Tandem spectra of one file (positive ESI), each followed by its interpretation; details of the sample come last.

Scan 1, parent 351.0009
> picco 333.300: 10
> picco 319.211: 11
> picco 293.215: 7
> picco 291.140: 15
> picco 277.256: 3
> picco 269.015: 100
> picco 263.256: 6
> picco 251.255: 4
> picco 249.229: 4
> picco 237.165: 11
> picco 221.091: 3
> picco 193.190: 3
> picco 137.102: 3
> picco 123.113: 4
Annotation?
Likely salt cluster ion: C8H12O8Na5+. A better scan would help confirm this. Observed at 2.6 min.

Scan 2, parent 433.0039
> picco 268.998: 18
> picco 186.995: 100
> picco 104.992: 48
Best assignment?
Likely salt cluster ion: C10H15O10Na6+. Observed at 2.6 min.

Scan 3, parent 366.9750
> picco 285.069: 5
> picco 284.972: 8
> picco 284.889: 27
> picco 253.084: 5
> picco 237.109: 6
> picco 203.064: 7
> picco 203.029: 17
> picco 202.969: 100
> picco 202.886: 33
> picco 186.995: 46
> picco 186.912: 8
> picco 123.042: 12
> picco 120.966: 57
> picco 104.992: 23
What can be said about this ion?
Likely salt cluster ion: C6H12O10PNa4+. Observed at 2.7 min.

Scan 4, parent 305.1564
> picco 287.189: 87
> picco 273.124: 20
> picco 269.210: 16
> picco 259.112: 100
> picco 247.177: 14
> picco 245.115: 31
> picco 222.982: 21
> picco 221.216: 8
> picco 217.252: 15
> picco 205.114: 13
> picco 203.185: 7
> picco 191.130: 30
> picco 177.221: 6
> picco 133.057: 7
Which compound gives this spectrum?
Composition C12H26NaO7+; not identified further. This ion alone may not settle the call. Observed at 2.6 min.

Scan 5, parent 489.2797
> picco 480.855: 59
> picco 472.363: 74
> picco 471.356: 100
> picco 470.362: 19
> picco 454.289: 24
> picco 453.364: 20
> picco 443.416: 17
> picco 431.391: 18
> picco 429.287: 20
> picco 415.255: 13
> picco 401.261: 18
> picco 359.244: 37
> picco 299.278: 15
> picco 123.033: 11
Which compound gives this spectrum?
Best ion formula, uncertain: C26H42NaO7+. A better scan would help confirm this. Some main peaks are unassigned, so the spectrum may be mixed. Observed at 3.1 min.

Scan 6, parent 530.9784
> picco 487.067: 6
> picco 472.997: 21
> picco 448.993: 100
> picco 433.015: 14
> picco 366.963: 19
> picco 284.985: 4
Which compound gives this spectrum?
Likely inorganic or metal-containing ion. A better scan would help confirm this. Observed at 2.7 min.

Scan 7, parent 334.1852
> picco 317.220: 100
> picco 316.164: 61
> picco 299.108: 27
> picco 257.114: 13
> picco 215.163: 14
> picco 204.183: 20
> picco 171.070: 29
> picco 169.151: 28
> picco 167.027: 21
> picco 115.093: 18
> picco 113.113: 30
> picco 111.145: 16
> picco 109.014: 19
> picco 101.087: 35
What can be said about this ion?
Composition C15H28NO7+; not identified further. A better scan would help confirm this. Some main peaks are unassigned, so the spectrum may be mixed. Observed at 3.3 min.

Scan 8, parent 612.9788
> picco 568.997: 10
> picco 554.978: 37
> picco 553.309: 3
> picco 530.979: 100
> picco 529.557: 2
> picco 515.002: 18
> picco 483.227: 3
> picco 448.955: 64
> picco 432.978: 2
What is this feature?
Likely inorganic or metal-containing ion. Observed at 2.7 min.

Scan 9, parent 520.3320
> picco 520.339: 10
> picco 503.306: 2
> picco 502.498: 14
> picco 459.275: 2
> picco 280.263: 6 C18H34NO+
> picco 264.268: 6 C18H34N+
> picco 221.137: 2
> picco 177.112: 27 C8H17O4+ (*CCOCCOCCOCCO)
> picco 175.097: 3
> picco 133.086: 100 C6H13O3+ (*CCOCCOCCO)
> picco 131.070: 5 C6H11O3+
> picco 113.059: 3
> picco 99.044: 3
> picco 97.065: 3
Annotation?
[M+NH4]+ of C22H46O12, probably undecaethylene glycol, OCCOCCOCCOCCOCCOCCOCCOCCOCCOCCOCCO. Likely class: Organooxygen compounds. Observed at 2.5 min.
Ranked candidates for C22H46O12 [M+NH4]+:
0.84 undecaethylene glycol, OCCOCCOCCOCCOCCOCCOCCOCCOCCOCCOCCO
0.16 not listed

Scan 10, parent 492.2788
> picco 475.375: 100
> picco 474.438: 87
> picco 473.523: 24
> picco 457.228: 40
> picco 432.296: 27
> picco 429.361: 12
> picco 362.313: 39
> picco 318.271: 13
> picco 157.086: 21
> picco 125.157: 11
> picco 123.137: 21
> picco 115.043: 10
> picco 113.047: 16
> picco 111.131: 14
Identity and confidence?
Composition C23H42NO10+; not identified further. A better scan would help confirm this. Observed at 3.4 min.

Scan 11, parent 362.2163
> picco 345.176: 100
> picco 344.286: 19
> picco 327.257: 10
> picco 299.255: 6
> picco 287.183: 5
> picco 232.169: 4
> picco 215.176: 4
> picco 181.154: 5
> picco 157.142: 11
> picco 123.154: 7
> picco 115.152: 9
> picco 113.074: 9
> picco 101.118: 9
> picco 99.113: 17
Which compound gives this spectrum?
Composition C17H32NO7+; not identified further. A better scan would help confirm this. Observed at 3.3 min.

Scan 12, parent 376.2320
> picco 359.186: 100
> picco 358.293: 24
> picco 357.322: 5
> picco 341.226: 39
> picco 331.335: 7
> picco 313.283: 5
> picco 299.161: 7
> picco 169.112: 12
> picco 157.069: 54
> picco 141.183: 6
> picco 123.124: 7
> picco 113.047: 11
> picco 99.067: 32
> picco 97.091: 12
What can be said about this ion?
Best ion formula, uncertain: C18H34NO7+. A better scan would help confirm this. Some main peaks are unassigned, so the spectrum may be mixed. Observed at 3.1 min.

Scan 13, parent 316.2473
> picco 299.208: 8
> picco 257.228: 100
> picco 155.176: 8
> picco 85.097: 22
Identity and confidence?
Best ion formula, uncertain: C17H34NO4+. Some main peaks are unassigned, so the spectrum may be mixed. Observed at 3.4 min.

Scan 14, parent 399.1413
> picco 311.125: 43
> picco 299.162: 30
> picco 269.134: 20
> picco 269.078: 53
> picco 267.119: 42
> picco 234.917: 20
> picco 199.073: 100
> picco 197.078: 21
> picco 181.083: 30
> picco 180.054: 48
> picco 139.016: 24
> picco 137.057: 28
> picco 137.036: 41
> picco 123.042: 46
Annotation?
Formula: undetermined. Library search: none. Observed at 2.9 min.

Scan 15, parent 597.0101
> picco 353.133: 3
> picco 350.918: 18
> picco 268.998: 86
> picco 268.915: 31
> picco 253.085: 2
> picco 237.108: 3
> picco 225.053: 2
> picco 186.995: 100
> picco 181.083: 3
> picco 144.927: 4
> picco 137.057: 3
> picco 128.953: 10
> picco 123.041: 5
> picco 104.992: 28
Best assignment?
Likely salt cluster ion: C14H21O14Na8+. Observed at 2.8 min.

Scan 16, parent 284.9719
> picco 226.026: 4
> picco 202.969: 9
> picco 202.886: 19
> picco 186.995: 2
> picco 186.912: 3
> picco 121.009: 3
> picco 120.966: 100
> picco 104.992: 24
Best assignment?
Likely inorganic or metal-containing ion. Observed at 2.6 min.

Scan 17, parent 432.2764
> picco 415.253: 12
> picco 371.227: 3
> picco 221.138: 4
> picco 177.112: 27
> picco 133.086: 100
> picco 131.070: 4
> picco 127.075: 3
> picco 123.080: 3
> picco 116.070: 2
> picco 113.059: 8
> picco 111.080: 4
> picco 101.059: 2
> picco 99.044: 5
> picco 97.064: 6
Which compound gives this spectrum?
Ranked ion formulas (unconfirmed): C22H42NO5S+, score 0.80. Under C22H42NO5S+: fragment formulas: 131.070 C6H11O3+, 113.059 C6H9O2+, 99.044 C5H7O2+, 97.064 C6H9O+. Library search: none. Observed at 2.5 min.

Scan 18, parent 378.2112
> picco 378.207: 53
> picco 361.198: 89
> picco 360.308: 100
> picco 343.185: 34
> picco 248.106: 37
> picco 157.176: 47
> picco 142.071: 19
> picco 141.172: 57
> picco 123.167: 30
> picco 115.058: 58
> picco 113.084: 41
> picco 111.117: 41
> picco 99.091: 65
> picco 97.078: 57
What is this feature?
Best ion formula, uncertain: C17H32NO8+. A better scan would help confirm this. Some main peaks are unassigned, so the spectrum may be mixed. Observed at 3.3 min.

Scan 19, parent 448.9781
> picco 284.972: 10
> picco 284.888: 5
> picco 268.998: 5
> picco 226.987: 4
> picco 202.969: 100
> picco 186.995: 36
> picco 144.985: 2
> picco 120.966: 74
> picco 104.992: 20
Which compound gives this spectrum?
Likely inorganic or metal-containing ion. Observed at 2.7 min.

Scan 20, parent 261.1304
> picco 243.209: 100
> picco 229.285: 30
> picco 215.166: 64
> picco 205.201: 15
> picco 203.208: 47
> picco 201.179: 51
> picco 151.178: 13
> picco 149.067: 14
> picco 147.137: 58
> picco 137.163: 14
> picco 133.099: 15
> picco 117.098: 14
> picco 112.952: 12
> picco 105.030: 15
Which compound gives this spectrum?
Best ion formula, uncertain: C10H22NaO6+. This ion alone may not settle the call. Observed at 2.5 min.

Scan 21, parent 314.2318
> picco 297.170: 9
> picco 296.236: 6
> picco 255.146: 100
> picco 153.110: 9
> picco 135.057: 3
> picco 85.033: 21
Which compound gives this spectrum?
Best ion formula, uncertain: C17H32NO4+. A better scan would help confirm this. Observed at 3.2 min.

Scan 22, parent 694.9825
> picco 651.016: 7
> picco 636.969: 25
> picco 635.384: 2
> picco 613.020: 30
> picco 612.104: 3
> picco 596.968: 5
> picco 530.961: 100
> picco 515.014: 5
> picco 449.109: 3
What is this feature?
Likely inorganic or metal-containing ion. A better scan would help confirm this. Observed at 2.7 min.

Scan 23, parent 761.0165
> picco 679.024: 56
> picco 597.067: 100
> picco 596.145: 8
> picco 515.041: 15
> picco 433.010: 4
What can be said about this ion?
Likely salt cluster ion: C18H27O18Na10+. A better scan would help confirm this. Observed at 2.7 min.

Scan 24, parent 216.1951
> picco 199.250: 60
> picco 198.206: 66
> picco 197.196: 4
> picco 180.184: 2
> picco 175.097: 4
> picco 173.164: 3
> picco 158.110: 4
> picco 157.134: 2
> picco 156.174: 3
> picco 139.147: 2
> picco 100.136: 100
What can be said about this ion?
Best ion formula, uncertain: C12H26NO2+. A better scan would help confirm this. Some main peaks are unassigned, so the spectrum may be mixed. Observed at 3.3 min.

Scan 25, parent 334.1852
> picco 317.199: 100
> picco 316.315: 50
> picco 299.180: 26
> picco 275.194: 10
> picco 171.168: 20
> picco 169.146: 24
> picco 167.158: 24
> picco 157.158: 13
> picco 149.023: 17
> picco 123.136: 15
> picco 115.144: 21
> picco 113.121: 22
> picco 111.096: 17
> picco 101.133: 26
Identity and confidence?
Composition C15H28NO7+; not identified further. A better scan would help confirm this. Some main peaks are unassigned, so the spectrum may be mixed. Observed at 2.9 min.

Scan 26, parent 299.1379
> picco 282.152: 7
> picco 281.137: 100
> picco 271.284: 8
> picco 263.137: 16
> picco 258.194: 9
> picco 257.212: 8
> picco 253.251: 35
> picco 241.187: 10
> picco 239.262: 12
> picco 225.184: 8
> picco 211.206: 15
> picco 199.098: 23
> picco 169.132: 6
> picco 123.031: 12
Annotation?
Best ion formula, uncertain: C17H19N2O3+. A better scan would help confirm this. Observed at 3.1 min.

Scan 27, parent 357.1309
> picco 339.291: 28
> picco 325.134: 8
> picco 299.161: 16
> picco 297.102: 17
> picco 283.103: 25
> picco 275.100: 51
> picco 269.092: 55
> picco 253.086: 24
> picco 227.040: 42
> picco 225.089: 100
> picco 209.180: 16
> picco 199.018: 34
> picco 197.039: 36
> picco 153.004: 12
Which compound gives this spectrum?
Best ion formula, uncertain: C12H25N2O8S+. A better scan would help confirm this. Observed at 2.8 min.

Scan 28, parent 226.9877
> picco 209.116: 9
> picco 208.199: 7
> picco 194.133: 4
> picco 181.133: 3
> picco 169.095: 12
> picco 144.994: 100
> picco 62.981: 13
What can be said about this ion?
Likely salt cluster ion: C4H7O5Na4+. A better scan would help confirm this. Observed at 2.7 min.

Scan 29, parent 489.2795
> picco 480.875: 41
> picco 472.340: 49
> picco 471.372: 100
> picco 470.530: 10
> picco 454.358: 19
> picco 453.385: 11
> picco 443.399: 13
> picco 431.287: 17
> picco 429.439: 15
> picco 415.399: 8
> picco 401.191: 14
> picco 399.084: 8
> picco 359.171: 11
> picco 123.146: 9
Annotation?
Best ion formula, uncertain: C26H42NaO7+. A better scan would help confirm this. Some main peaks are unassigned, so the spectrum may be mixed. Observed at 3.4 min.

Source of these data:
Instrument: LTQ Velos ETD
Run type: pooled QC
Method: LC-MS/MS lipidomics positive mode
Dataset: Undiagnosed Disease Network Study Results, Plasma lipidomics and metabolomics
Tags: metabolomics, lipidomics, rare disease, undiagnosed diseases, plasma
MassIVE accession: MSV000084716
